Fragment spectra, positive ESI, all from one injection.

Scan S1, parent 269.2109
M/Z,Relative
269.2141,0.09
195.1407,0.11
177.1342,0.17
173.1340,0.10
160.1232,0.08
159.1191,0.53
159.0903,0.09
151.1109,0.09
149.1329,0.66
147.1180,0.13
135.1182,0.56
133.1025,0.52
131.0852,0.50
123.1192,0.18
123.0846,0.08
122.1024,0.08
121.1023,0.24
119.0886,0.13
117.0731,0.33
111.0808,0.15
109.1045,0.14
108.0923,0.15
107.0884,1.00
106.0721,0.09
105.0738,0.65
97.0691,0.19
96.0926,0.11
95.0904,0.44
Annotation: Tentative composition C16H29O3+. Much of the strong signal is not assigned to this ion. Observed at 6.2 min.

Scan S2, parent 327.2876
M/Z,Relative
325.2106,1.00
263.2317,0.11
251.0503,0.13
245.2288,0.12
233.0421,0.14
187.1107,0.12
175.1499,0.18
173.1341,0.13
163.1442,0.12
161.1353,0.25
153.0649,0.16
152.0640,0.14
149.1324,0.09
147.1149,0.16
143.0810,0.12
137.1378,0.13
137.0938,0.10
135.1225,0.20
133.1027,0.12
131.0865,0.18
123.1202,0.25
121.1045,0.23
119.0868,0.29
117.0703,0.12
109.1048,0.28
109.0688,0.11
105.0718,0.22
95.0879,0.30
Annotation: Low-mass fragments fit 117.0703 C9H9+. Formula: undetermined. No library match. Observed at 6.6 min.

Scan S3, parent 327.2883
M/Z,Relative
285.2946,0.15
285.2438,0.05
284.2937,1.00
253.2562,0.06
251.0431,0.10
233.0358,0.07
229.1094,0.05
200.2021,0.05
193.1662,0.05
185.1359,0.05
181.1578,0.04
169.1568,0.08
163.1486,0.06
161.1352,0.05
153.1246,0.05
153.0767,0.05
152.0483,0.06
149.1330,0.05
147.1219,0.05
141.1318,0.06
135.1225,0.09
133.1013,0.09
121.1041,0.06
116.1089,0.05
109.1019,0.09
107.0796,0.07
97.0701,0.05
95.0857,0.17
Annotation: Low-mass fragments fit 109.1019 C8H13+, 95.0857 C7H11+. Formula: undetermined. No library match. Observed at 7.7 min.

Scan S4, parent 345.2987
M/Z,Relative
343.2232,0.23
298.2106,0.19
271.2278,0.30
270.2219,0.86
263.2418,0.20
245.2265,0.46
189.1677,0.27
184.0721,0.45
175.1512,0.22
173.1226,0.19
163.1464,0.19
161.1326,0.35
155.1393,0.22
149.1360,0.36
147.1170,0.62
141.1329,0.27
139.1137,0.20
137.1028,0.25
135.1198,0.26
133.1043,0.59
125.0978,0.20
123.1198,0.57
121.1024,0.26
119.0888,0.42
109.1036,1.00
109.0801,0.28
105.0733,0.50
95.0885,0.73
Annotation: Low-mass fragments fit 121.1024 C9H13+. Formula: undetermined. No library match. Observed at 6.7 min.

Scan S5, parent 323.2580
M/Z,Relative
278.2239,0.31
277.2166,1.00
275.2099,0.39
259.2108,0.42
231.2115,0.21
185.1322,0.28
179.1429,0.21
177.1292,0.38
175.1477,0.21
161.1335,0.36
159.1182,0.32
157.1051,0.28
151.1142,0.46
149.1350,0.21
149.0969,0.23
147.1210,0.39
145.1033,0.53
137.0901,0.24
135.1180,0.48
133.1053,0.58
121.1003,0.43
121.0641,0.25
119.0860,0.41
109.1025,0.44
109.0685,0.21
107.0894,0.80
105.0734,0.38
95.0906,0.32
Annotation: Tentative composition C20H35O3+. Much of the strong signal is not assigned to this ion. Observed at 5.8 min.

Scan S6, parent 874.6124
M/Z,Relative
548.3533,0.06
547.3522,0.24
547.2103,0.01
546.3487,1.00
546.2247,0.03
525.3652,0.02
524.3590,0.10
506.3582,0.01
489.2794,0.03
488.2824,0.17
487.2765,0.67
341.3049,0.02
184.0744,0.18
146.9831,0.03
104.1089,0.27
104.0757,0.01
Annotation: C50H85N2O10+; most likely C50H81NO10 as [M+NH4]+. No structure assigned. The selected precursor is its M+1 isotope peak. Confidence 0.76. Observed at 6.4 min.

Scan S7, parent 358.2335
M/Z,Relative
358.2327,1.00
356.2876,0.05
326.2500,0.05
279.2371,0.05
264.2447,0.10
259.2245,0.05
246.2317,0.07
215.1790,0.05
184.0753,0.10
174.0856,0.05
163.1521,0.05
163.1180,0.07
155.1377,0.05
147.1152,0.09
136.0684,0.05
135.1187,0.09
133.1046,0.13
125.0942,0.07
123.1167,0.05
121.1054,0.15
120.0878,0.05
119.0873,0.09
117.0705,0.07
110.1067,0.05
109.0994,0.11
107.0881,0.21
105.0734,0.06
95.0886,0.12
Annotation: Low-mass fragments fit 174.0856 C6H12N3O3+, 123.1167 C9H15+, 117.0705 C9H9+. Formula: undetermined. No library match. Observed at 6.9 min.

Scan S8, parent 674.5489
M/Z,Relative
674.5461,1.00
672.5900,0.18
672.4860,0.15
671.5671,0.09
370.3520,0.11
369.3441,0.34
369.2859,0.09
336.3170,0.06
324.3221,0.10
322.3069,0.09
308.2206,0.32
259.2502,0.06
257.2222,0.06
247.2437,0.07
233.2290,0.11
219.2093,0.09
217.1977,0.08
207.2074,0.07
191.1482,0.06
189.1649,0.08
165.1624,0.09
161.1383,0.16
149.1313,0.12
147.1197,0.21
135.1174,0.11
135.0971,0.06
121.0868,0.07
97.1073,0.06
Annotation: Low-mass fragments fit 161.1383 C6H17N4O+, 135.1174 C10H15+. Formula: undetermined. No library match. Observed at 8.6 min.

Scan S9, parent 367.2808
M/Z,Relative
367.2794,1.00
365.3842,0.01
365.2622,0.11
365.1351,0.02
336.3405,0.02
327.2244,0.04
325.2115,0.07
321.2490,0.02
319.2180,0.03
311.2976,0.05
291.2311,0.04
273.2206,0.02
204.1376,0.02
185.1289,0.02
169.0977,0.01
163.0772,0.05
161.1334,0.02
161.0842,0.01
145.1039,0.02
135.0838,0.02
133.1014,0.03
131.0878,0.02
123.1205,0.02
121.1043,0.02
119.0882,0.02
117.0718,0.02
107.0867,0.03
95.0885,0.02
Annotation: Low-mass fragments fit 133.1014 C10H13+, 107.0867 C8H11+. Formula: undetermined. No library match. Observed at 6.6 min.

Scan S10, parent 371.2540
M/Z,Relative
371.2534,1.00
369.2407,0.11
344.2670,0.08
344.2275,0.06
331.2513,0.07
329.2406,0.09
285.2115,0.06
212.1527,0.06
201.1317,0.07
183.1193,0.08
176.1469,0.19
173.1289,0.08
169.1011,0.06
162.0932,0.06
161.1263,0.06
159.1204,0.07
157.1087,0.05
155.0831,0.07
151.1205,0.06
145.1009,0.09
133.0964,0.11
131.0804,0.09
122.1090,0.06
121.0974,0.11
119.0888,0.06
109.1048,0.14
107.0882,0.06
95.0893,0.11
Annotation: Low-mass fragments fit 169.1011 C13H13+, 145.1009 C11H13+, 131.0804 C5H11N2O2+. Formula: undetermined. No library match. Observed at 7.1 min.

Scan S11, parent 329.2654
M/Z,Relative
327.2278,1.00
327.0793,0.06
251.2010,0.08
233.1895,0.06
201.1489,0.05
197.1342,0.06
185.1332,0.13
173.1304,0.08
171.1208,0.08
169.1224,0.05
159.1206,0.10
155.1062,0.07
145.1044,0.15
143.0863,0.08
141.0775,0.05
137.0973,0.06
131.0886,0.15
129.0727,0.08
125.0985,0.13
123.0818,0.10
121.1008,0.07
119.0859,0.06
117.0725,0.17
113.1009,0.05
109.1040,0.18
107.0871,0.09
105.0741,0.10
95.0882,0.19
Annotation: Tentative composition C19H37O4+. This scan alone may not settle the call. Much of the strong signal is not assigned to this ion. Observed at 6.8 min.

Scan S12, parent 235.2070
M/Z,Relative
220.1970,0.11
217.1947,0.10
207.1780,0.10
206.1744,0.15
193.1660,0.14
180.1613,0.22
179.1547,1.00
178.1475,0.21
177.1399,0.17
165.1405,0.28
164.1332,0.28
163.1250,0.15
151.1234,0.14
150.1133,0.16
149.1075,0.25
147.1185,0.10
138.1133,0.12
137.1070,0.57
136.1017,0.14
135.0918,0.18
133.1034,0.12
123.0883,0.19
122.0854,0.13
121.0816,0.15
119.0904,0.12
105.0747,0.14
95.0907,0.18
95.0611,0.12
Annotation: Formula: undetermined. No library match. Observed at 6.8 min.

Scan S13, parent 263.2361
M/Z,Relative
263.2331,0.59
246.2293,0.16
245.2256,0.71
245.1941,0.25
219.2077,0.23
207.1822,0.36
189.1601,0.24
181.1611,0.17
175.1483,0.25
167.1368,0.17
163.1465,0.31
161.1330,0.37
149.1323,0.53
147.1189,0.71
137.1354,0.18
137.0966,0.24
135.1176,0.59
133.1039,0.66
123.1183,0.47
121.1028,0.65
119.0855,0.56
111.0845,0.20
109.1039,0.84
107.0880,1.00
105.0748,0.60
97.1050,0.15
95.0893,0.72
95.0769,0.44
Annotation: Mass differences fit H2O to 245.2256. Low-mass fragments fit 161.1330 C12H17+, 149.1323 C11H17+, 135.1176 C10H15+, 119.0855 C9H11+. Formula: undetermined. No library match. Observed at 7.3 min.

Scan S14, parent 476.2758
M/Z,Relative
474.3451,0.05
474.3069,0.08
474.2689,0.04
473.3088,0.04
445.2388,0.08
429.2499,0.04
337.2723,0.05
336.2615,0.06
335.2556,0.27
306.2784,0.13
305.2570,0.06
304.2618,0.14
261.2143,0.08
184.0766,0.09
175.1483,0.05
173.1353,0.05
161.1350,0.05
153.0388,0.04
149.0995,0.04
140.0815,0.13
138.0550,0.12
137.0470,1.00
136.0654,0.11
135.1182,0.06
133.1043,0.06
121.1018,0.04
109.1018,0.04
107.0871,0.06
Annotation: Tentative composition C23H43NO7P+. This scan alone may not settle the call. Confidence 0.72. Observed at 5.0 min.
Peak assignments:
- 138.0550 = C7H8NO2+
- 175.1483 = C13H19+
- 184.0766 = C12H10NO+
- 304.2618 = C20H34NO+
- 306.2784 = C20H36NO+
- 335.2556 = C21H35O3+
- 337.2723 = C21H37O3+

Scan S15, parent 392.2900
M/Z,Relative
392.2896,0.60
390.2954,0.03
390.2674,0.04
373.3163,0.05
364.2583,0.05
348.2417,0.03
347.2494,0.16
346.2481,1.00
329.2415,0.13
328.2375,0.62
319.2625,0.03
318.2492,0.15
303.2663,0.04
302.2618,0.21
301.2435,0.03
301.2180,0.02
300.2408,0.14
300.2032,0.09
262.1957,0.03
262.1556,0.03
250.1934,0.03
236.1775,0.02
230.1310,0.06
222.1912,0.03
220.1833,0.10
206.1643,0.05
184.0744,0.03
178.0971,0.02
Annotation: Mass differences fit C2H6O to 346.2481. Tentative formulas, best first: C22H38N3O3+, score 0.23. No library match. Observed at 7.4 min.

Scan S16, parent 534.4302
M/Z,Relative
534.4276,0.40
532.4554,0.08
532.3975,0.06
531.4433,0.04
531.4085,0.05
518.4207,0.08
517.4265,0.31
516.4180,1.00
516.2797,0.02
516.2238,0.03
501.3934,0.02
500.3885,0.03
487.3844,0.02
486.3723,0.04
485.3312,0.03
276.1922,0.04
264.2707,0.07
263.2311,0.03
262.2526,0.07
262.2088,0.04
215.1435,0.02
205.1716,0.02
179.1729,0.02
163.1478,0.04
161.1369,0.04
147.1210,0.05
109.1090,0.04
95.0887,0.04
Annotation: Mass differences fit H2O to 516.4180. Tentative formulas, best first: C33H60NO2S+, score 0.20. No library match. Observed at 9.1 min.

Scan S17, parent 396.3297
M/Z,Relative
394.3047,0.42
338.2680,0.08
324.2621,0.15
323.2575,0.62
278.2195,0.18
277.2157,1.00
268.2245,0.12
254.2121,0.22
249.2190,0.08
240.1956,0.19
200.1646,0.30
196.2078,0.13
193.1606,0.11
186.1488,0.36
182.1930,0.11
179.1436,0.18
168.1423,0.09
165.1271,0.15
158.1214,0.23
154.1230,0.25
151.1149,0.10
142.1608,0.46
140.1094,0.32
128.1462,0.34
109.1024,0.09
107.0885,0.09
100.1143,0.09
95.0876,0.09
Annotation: A weak lead: FA 18:2 amide of ornithine, C23H42N2O3, [M+H]+. The selected precursor is its M+1 isotope peak. Confidence 0.52. Observed at 5.4 min.

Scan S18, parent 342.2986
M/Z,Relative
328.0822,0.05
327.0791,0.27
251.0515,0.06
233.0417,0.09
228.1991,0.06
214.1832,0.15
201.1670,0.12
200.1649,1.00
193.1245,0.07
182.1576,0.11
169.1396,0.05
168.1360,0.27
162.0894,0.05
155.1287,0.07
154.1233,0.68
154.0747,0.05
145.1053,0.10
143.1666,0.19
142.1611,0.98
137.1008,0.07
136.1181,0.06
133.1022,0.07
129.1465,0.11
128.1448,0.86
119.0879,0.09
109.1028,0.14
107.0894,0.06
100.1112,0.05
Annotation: Tentative composition C20H40NO3+. Observed at 5.1 min.

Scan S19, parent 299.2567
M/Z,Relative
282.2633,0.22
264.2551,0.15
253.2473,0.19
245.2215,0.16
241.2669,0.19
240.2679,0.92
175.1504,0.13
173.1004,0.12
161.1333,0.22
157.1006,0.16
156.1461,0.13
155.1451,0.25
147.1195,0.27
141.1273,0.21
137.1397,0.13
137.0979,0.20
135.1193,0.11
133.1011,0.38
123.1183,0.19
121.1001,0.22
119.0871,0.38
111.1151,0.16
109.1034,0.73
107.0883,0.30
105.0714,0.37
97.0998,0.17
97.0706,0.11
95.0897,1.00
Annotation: Tentative composition C18H35O3+. Much of the strong signal is not assigned to this ion. Observed at 5.7 min.

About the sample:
Source given for the study: animalia
MS platform: maXis
Preparation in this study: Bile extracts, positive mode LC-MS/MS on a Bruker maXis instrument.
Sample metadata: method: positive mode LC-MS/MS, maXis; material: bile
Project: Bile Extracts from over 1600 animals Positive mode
Keywords: Bile Acids, Animals, Bile Salts
Accession: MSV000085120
